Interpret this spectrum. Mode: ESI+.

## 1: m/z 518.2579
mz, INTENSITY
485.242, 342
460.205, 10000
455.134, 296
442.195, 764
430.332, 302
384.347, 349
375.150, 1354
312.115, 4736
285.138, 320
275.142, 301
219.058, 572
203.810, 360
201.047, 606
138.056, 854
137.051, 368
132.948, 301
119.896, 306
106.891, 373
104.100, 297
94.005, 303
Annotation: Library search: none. Tentative formulas, best first: C31H37ClN3O2+, score 0.29. Low-mass fragments fit 138.056 C7H8NO2+. It comes off at 220 s.

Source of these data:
Species: Homo sapiens
Instrument: LTQ Orbitrap Velos
Study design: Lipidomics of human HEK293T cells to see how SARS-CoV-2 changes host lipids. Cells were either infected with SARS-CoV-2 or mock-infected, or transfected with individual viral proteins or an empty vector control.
Treatment: viral protein NSP10 plasmid
Time: 48 h
Material: cells
Strain: HEK293T
Study: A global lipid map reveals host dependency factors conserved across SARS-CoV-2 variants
